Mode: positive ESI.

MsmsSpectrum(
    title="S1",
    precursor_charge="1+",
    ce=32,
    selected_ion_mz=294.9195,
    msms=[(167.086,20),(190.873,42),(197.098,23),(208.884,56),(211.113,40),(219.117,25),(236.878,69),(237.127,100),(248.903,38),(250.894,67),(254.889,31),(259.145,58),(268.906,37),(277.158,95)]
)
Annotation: Reads as inorganic or metal-containing ion. This scan alone may not settle the call. The spectrum may be mixed. Elutes at 615 s.

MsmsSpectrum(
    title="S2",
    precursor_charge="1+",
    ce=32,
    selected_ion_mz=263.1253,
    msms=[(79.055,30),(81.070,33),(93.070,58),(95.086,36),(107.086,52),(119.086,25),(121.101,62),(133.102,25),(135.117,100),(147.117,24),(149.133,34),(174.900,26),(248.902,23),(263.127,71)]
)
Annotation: Reads as inorganic or metal-containing ion. This scan alone may not settle the call. The spectrum may be mixed. Elutes at 616 s.

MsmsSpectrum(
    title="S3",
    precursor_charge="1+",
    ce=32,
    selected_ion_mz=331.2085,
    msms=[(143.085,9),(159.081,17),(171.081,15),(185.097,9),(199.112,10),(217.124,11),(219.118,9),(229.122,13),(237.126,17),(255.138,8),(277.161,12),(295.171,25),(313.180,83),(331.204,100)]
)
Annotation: Likely calcium adduct ion: CaC15H35N2OS+. The spectrum may be mixed. Elutes at 616 s.

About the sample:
Organism: Homo sapiens
Acquired on: Thermo Q Exactive HF-X Orbitrap
Preparation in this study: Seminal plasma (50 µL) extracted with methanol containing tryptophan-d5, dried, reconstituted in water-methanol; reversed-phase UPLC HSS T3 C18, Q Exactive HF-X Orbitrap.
Clinical group: normal semen quality
Material: seminal plasma
Birth outcome: Not-live birth
Run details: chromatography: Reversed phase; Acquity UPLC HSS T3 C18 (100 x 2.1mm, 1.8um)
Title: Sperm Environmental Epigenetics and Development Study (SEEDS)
